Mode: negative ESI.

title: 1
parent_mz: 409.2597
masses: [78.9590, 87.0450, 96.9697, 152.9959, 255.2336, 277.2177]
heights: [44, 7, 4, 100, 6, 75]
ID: Losses from the precursor: C5H8O4 to 277.2177. Small ions: 87.0450 C4H7O2-. CE 27.5.

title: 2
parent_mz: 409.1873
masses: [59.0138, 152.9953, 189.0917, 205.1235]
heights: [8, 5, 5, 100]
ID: Ion C21H29O8-, likely [M-H]- of C21H30O8; structure open. Confidence 0.73. CE 27.5.
Peaks: 205.1235 C13H17O2-; 189.0917 C12H13O2-; 59.0138 C2H3O2-

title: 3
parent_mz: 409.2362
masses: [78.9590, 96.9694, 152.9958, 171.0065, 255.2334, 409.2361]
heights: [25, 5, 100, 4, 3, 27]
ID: Likely the lipid LPA 16:0 (C19H39O7P, [M-H]-). Confidence 0.84. CE 27.5.
Peaks: 409.2361 C19H38O7P- precursor; 152.9958 C3H6O5P-; 96.9694 H2O4P-; 78.9590 O3P-

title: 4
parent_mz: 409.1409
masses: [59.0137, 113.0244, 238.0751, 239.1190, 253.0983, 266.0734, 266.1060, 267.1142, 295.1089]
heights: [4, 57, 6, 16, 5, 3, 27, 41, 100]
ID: Ranked ion formulas (unconfirmed): C22H21N2O6- 0.51. Top candidate: [M-H]- of C22H22N2O6. If C22H21N2O6-: main product ions: 295.1089 C17H15N2O3-, 267.1142 C16H15N2O2-, 253.0983 C15H13N2O2-, 239.1190 C15H15N2O-, 113.0244 C5H5O3-. CE 27.5.

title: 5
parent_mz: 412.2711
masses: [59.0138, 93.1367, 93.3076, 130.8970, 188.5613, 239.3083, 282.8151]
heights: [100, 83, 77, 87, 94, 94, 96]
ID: Tentative composition C22H38NO6-. Some main peaks are unassigned, so the spectrum may be mixed. CE 27.5.

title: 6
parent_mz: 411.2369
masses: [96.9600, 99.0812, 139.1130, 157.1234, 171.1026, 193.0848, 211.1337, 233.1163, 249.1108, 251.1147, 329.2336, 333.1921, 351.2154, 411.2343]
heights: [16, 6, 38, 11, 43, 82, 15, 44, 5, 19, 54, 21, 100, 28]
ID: Losses from the precursor: C2H4O2 to 351.2154. Small ions: 171.1026 C9H15O3-, 157.1234 C9H17O2-, 139.1130 C9H15O-. CE 27.5.

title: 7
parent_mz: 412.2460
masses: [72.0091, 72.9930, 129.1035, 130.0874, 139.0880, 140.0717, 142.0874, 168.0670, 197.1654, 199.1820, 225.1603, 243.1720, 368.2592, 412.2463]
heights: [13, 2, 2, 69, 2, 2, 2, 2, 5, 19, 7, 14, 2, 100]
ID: Small ions: 130.0874 C6H12NO2-, 72.0091 C2H2NO2-. Ranked ion formulas (unconfirmed): C20H34N3O6- 0.17. CE 27.5.

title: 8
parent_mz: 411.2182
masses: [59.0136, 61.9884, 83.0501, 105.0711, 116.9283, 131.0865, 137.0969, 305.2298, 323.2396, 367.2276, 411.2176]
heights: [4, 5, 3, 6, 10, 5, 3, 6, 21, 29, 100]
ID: Tentative composition C25H31O5-. Confidence 0.86. CE 27.5.
Peaks: 411.2176 C25H31O5- precursor; 367.2276 C24H31O3- (CO2 lost); 323.2396 C23H31O- (C2O4 lost); 137.0969 C9H13O-; 131.0865 C10H11-; 105.0711 C8H9-; 83.0501 C5H7O-; 59.0136 C2H3O2-

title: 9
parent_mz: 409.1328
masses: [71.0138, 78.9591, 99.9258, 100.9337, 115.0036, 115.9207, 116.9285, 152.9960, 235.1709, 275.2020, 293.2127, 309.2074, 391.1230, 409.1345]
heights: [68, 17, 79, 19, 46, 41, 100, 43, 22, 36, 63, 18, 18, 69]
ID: Losses from the precursor: H2O to 391.1230. Small ions: 115.0036 C4H3O4-, 71.0138 C3H3O2-. CE 27.5.

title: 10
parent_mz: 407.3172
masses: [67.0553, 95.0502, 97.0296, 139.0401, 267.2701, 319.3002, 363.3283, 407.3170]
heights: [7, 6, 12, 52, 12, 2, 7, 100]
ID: Losses from the precursor: CO2 to 363.3283. Small ions: 139.0401 C7H7O3-, 97.0296 C5H5O2-, 95.0502 C6H7O-, 67.0553 C5H7-. CE 27.5.

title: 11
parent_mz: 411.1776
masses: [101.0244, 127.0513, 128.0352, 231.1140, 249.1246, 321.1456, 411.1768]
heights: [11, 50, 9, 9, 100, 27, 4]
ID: Tentative composition C19H27N2O8-. Confidence 0.85. CE 27.5.
Peaks: 411.1768 C19H27N2O8- precursor; 321.1456 C16H21N2O5- (C3H6O3 lost); 249.1246 C13H17N2O3- (C6H10O5 lost); 231.1140 C13H15N2O2- (C6H12O6 lost); 128.0352 C5H6NO3-; 127.0513 C5H7N2O2-; 101.0244 C4H5O3-
Ranked candidates for C19H28N2O8 [M-H]-: N-caffeoylputrescine glycoside, NCCCCNC(=O)C=Cc1ccc(O)c(OC2OC(CO)C(O)C(O)C2O)c1: 12%; O=c1[nH]c2c(c(=O)n1C1CCCCC1)CCC2OC1OC(CO)C(O)C(O)C1O: 9%; O=c1[nH]c2c(c(=O)n1C1CCC(OC3OC(CO)C(O)C(O)C3O)CC1)CCC2: 6%; something else: 73%

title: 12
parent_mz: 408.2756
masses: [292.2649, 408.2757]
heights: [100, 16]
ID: Tentatively the lipid FA 19:2 amide of aspartic acid (C23H39NO5, [M-H]-). Confidence 0.61. CE 27.5.
Peaks: 408.2757 C23H38NO5- precursor; 292.2649 C19H34NO- (C4H4O4 lost)

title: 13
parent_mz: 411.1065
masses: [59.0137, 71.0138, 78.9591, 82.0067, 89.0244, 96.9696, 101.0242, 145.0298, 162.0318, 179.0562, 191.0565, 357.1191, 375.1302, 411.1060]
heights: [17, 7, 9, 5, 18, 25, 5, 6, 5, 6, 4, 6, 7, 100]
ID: Losses from the precursor: HCl to 375.1302. Small ions: 101.0242 C4H5O3-, 89.0244 C3H5O3-, 71.0138 C3H3O2-, 59.0137 C2H3O2-. Possible markers: 89.0244 (lactate). Ranked ion formulas (unconfirmed): C16H24ClO10- 0.10. CE 27.5.

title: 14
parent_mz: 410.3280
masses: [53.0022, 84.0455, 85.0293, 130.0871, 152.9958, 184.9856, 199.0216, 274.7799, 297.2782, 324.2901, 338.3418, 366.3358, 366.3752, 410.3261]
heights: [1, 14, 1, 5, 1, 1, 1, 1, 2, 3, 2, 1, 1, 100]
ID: Ion C24H44NO4-, likely [M-H]- of C24H45NO4; structure open. Confidence 0.72. CE 27.5.
Peaks: 410.3261 C24H44NO4- precursor; 338.3418 C22H44NO- (C2O3 lost); 324.2901 C20H38NO2- (C4H6O2 lost); 130.0871 C6H12NO2-; 85.0293 C4H5O2-; 84.0455 C4H6NO-

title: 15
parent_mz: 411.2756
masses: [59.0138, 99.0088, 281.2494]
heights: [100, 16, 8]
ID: Ion C23H39O6-, likely [M-H]- of C23H40O6; structure open. Confidence 0.81. CE 27.5.
Peaks: 281.2494 C18H33O2- (C5H6O4 lost); 99.0088 C4H3O3-; 59.0138 C2H3O2-

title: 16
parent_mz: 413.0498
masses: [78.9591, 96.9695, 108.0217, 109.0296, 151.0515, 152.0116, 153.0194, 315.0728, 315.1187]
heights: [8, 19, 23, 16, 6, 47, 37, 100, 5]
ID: Ranked ion formulas (unconfirmed): C18H19Cl2N2O3S- 0.54. Top candidate: [M-H]- of C18H20Cl2N2O3S. If C18H19Cl2N2O3S-: main product ions: 315.1187 C17H19N2O2S-, 315.0728 C17H16ClN2S-, 152.0116 C4H7ClNO3-, 151.0515 C7H7N2O2-, 109.0296 C6H5O2-, 108.0217 C3H7ClNO-, 96.9695 CH2ClO3-, 78.9591 CClO2-. CE 27.5.

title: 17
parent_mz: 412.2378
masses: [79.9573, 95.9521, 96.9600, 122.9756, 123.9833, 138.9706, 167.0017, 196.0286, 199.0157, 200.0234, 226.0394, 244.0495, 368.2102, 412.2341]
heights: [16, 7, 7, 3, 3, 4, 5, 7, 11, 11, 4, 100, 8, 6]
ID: Ranked ion formulas (unconfirmed): C18H38NO7S- 0.22. CE 27.5.

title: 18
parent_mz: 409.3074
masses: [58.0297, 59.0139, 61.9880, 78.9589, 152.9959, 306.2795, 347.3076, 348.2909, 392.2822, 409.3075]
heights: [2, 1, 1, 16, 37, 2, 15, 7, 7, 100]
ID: Tentative composition C23H41N2O4-. CE 27.5.

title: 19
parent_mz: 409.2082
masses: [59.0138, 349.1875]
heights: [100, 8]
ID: Tentative composition C18H33O10-. Confidence 0.57. CE 27.5.
Peaks: 349.1875 C16H29O8- (C2H4O2 lost); 59.0138 C2H3O2-

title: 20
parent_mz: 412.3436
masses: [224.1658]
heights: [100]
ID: Ion C24H46NO4-, likely [M-H]- of C24H47NO4; structure open. Confidence 0.73. CE 27.5.
Peaks: 224.1658 C13H22NO2- (C11H24O2 lost)

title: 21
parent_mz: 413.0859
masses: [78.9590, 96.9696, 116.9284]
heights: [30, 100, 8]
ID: Tentative composition C14H22O12P-. Confidence 0.52. CE 27.5.
Peaks: 96.9696 H2O4P-; 78.9590 O3P-

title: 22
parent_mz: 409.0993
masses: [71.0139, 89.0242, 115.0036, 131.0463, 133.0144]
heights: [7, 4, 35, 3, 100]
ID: Small ions: 115.0036 C4H3O4-, 71.0139 C3H3O2-. Ranked ion formulas (unconfirmed): C16H17N4O9- 0.21. CE 27.5.

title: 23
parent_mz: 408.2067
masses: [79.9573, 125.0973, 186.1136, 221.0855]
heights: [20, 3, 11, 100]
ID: Ranked ion formulas (unconfirmed): C18H34NO7S- 0.79. Top candidate: [M-H]- of C18H35NO7S. If C18H34NO7S-: assigned ions: 221.0855 C9H17O4S-, 186.1136 C9H16NO3-. CE 27.5.

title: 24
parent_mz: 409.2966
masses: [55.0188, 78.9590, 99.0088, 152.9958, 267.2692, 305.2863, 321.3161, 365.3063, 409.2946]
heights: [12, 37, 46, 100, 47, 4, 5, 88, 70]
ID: Ion C24H41O5-, likely [M-H]- of C24H42O5; structure open. Confidence 0.93. CE 27.5.
Peaks: 409.2946 C24H41O5- precursor; 365.3063 C23H41O3- (CO2 lost); 321.3161 C22H41O- (C2O4 lost); 267.2692 C18H35O- (C6H6O4 lost); 99.0088 C4H3O3-; 55.0188 C3H3O-

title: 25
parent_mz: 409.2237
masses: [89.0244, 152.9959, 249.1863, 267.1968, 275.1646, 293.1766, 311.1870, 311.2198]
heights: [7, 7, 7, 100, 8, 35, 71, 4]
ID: Tentative composition C22H33O7-. Confidence 0.57. CE 27.5.
Peaks: 311.1870 C17H27O5- (C5H6O2 lost); 293.1766 C17H25O4- (C5H8O3 lost); 275.1646 C17H23O3- (C5H10O4 lost); 267.1968 C16H27O3- (C6H6O4 lost); 249.1863 C16H25O2- (C6H8O5 lost); 89.0244 C3H5O3-

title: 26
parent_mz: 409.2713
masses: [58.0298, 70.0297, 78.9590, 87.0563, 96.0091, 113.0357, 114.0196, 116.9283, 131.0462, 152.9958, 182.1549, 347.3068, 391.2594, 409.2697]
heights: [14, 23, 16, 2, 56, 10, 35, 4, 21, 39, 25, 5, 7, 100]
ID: Ion C22H37N2O5-, likely [M-H]- of C22H38N2O5; structure open. Confidence 0.75. CE 27.5.
Peaks: 409.2697 C22H37N2O5- precursor; 391.2594 C22H35N2O4- (H2O lost); 182.1549 C11H20NO-; 131.0462 C4H7N2O3-; 114.0196 C4H4NO3-; 113.0357 C4H5N2O2-; 96.0091 C4H2NO2-; 70.0297 C3H4NO-; 58.0298 C2H4NO-

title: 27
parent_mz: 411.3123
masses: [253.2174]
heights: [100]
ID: Ion C24H43O5-, likely [M-H]- of C24H44O5; structure open. Confidence 0.75. CE 27.5.
Peaks: 253.2174 C16H29O2- (C8H14O3 lost)

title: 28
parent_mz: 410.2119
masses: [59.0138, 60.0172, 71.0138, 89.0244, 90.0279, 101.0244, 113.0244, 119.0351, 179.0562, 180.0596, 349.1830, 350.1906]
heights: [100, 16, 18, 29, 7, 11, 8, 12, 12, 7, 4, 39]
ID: Losses from the precursor: C2H4O2 to 350.1906. Small ions: 119.0351 C4H7O4-, 113.0244 C5H5O3-, 101.0244 C4H5O3-, 89.0244 C3H5O3-, 71.0138 C3H3O2-, 59.0138 C2H3O2-. Possible markers: 89.0244 (lactate). CE 27.5.

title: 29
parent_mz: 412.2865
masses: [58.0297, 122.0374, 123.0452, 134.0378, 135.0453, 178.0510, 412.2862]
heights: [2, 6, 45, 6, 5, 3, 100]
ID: Tentatively the lipid FA 18:3 amide of dopamine (C26H39NO3, [M-H]-). Confidence 0.64. CE 27.5.
Peaks: 412.2862 C26H38NO3- precursor; 178.0510 C9H8NO3-; 135.0453 C8H7O2-; 134.0378 C8H6O2-•; 123.0452 C7H7O2-; 122.0374 C7H6O2-•

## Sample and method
Source given for the study: Coptis chinensis
Instrument: Q Exactive
Study: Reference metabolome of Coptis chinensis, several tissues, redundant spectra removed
